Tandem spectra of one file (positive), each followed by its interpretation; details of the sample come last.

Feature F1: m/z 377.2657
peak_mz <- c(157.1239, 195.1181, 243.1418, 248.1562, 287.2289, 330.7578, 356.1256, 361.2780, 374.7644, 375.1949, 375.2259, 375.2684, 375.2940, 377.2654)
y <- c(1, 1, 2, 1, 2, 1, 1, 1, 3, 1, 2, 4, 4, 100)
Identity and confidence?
Tentative composition C21H38NaO4+. This scan alone may not settle the call. It comes off at 9.0 min.

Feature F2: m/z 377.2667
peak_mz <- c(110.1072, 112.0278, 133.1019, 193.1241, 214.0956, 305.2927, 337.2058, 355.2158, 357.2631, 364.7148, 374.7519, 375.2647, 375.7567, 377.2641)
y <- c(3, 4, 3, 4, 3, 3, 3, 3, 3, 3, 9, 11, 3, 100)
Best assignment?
The ion is C21H38NaO4+. This ion alone may not settle the call. It comes off at 9.0 min.

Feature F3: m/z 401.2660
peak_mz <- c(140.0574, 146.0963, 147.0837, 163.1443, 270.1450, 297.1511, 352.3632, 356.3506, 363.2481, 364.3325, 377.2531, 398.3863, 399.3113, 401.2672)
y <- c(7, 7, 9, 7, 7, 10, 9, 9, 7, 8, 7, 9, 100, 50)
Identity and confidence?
Tentative composition C23H38NaO4+. This scan alone may not settle the call. Much of the strong signal is not assigned to this ion. It comes off at 9.2 min.

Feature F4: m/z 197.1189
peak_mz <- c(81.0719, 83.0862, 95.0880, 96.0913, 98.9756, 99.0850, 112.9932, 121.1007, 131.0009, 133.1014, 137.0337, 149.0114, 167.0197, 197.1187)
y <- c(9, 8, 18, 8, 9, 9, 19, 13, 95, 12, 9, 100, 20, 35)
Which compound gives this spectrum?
Low-mass fragments fit 133.1014 C10H13+, 121.1007 C9H13+, 83.0862 C6H11+. It comes off at 9.1 min.

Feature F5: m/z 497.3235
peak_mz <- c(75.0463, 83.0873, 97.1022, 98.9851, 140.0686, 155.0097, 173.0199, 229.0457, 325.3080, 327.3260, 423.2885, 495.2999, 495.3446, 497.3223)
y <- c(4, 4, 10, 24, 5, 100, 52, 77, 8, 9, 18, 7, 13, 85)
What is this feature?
Likely the lipid LPG O-18:1 (C24H49O8P, [M+H]+). It comes off at 9.2 min.
Fragment ions: 97.1022 C7H13+ | 98.9851 H4O4P+ | 155.0097 C3H8O5P+ | 173.0199 C3H10O6P+ | 229.0457 C6H14O7P+ | 325.3080 C21H41O2+ | 327.3260 C21H43O2+ | 423.2885 C21H44O6P+ (C3H6O2 lost) | 497.3223 C24H50O8P+ precursor

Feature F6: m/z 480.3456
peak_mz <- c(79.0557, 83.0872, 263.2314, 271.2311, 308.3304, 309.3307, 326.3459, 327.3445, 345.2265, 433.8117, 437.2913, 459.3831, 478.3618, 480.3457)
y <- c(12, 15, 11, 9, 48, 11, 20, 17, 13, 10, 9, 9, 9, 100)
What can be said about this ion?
Tentative composition C24H51NO6P+. This scan alone may not settle the call. It comes off at 9.0 min.

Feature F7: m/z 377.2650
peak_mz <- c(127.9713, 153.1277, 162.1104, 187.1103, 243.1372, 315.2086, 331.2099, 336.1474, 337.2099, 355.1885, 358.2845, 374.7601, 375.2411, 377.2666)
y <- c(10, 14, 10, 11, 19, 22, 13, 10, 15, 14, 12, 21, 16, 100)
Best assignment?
Tentative composition C21H38NaO4+. This scan alone may not settle the call. Much of the strong signal is not assigned to this ion. It comes off at 9.0 min.

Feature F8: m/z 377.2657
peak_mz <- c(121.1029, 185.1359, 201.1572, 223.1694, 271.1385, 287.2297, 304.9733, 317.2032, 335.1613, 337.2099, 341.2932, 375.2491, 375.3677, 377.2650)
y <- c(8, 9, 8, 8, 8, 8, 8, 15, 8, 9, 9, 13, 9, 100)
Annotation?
Tentative composition C21H38NaO4+. This scan alone may not settle the call. It comes off at 9.0 min.

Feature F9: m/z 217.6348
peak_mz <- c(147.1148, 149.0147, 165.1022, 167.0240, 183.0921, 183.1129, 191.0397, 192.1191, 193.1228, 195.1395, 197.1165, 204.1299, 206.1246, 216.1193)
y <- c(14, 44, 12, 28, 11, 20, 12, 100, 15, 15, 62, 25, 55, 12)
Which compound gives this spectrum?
Unassigned. It comes off at 9.0 min.

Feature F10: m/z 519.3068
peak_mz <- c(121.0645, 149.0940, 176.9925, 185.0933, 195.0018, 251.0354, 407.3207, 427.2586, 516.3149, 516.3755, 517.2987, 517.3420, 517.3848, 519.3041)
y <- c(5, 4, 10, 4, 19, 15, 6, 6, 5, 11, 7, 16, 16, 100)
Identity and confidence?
Tentative composition C24H49NaO8P+. This ion alone may not settle the call. It comes off at 9.2 min.

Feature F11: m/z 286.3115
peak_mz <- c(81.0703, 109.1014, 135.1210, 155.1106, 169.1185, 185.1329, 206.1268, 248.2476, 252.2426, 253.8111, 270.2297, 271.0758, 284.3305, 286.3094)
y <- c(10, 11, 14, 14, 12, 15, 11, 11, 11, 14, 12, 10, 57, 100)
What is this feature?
Low-mass fragments fit 81.0703 C6H9+. It comes off at 9.0 min.

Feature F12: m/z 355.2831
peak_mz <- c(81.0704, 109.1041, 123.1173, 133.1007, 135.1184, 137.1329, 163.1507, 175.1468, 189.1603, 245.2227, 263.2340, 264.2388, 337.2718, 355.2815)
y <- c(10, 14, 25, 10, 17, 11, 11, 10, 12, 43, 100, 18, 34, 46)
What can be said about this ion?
The ion is C21H39O4+. This scan alone may not settle the call. Much of the strong signal is not assigned to this ion. It comes off at 9.1 min.

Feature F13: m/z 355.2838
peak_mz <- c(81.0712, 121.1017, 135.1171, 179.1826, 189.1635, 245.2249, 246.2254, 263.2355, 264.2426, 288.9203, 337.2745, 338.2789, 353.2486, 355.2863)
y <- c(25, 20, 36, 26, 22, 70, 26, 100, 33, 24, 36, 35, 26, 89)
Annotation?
Likely the lipid MG 18:2 (C21H38O4, [M+H]+). It comes off at 8.9 min.

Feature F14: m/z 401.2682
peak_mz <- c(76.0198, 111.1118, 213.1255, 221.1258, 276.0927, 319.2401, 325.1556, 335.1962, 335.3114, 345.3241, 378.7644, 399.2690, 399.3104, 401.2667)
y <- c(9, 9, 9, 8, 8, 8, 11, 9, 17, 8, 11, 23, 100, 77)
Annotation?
Tentative composition C23H38NaO4+. This scan alone may not settle the call. Much of the strong signal is not assigned to this ion. It comes off at 9.2 min.

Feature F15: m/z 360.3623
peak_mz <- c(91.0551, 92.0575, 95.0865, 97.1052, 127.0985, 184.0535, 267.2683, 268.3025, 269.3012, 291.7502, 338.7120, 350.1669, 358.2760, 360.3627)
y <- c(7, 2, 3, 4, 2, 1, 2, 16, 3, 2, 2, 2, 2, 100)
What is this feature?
Tentative composition C25H46N+. It comes off at 9.2 min.

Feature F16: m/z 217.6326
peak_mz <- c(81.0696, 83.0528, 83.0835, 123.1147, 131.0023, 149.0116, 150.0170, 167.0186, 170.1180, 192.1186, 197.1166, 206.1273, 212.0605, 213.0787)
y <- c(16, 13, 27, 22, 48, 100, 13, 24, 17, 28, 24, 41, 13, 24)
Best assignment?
Unknown. It comes off at 9.0 min.

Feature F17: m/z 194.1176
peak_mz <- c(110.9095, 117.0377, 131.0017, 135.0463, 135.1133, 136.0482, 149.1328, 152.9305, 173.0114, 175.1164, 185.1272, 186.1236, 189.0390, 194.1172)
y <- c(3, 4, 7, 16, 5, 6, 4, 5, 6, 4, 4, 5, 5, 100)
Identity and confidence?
The ion is C11H16NO2+. This scan alone may not settle the call. It comes off at 9.0 min.

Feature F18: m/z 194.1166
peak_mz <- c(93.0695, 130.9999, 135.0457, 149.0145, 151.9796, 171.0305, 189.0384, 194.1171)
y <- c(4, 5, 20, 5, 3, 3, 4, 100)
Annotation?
The ion is C11H16NO2+. This scan alone may not settle the call. It comes off at 9.0 min.

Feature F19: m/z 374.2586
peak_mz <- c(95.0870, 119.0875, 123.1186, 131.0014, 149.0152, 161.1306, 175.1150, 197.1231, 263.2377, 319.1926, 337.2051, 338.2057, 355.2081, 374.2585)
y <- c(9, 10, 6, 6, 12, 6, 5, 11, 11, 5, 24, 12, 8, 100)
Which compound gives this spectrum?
Unassigned. It comes off at 9.1 min.

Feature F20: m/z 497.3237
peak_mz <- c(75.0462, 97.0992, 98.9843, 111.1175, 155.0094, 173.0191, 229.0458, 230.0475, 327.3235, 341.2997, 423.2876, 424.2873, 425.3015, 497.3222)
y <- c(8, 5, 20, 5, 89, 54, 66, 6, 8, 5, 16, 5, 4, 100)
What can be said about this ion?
Likely the lipid LPG O-18:1 (C24H49O8P, [M+H]+). It comes off at 9.2 min.
Fragment ions: 98.9843 H4O4P+ | 111.1175 C8H15+ | 155.0094 C3H8O5P+ | 229.0458 C6H14O7P+ | 327.3235 C21H43O2+ | 423.2876 C21H44O6P+ (C3H6O2 lost) | 425.3015 C21H46O6P+ (C3H4O2 lost) | 497.3222 C24H50O8P+ precursor

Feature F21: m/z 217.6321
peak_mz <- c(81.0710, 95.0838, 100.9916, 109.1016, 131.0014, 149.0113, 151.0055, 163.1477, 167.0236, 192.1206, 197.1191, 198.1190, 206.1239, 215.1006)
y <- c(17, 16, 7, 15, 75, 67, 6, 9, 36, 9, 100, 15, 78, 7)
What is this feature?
Unassigned. It comes off at 9.1 min.

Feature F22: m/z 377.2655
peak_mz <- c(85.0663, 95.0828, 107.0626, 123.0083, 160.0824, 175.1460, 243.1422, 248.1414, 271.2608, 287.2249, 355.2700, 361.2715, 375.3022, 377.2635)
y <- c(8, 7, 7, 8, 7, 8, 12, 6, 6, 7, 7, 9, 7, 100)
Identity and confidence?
Tentative composition C21H38NaO4+. This scan alone may not settle the call. It comes off at 9.0 min.

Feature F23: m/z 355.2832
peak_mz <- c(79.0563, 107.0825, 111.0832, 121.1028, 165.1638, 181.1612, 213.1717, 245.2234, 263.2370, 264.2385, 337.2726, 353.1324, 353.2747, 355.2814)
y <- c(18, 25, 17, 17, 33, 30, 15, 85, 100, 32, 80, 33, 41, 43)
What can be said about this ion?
Likely the lipid MG 18:2 (C21H38O4, [M+H]+). Much of the strong signal is not assigned to this ion. It comes off at 8.9 min.

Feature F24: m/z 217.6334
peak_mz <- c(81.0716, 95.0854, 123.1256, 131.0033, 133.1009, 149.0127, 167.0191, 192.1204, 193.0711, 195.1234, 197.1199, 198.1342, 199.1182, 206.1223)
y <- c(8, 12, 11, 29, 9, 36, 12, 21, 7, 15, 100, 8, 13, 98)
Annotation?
Unknown. It comes off at 9.0 min.

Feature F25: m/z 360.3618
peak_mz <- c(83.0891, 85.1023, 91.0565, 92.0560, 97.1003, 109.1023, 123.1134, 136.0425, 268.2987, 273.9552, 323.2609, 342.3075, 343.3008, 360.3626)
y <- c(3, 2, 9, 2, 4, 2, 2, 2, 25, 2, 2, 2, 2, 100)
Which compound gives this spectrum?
[M]+ of C25H46N; a weak lead is Cetalkonium, CCCCCCCCCCCCCCCC[N+](C)(C)Cc1ccccc1 or something close to it. It comes off at 9.1 min.
Structure candidates for C25H46N [M]+, most likely first: 0.58 Cetalkonium, CCCCCCCCCCCCCCCC[N+](C)(C)Cc1ccccc1 | 0.42 something else
Fragment ions: 85.1023 C6H13+ | 97.1003 C7H13+ | 109.1023 C8H13+ | 268.2987 C18H38N+ (C7H8 lost) | 360.3626 C25H46N+ precursor

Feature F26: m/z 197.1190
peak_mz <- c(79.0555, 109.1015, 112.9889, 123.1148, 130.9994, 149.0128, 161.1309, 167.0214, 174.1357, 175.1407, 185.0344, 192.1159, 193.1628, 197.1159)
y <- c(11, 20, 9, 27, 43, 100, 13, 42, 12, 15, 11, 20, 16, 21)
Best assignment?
Low-mass fragments fit 109.1015 C8H13+. It comes off at 9.0 min.

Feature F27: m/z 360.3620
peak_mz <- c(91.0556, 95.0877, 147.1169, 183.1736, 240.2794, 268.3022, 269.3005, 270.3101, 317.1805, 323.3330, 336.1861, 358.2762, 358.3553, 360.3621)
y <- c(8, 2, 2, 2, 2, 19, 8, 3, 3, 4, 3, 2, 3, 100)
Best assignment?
The ion is C25H46N+. It comes off at 9.2 min.

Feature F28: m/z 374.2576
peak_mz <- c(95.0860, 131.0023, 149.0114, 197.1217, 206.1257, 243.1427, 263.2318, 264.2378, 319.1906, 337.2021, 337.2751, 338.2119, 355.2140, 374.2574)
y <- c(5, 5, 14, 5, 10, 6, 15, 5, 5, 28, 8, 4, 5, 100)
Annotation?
Low-mass fragments fit 95.0860 C7H11+. It comes off at 9.1 min.

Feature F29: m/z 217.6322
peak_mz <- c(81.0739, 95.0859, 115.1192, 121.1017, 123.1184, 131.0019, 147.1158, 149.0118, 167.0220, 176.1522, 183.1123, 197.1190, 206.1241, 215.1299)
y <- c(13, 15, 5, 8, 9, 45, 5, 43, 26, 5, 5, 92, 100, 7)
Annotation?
Unassigned. It comes off at 9.1 min.

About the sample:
Source: Mus musculus
MS platform: maXis
Study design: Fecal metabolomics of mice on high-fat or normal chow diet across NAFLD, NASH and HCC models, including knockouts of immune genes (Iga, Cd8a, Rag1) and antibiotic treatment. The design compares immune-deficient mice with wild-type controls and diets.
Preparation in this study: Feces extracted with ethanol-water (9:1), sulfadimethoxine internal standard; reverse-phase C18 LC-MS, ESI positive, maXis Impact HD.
Sample metadata: health: NASH driven HCC, TGFbrko; material: feces; antibiotics: none; treatment: high-fat diet; time: 5 months; method: reverse phase C18, ESI positive, maXis Impact HD; strain: FVB; extract: ethanol-water (9:1)
Title: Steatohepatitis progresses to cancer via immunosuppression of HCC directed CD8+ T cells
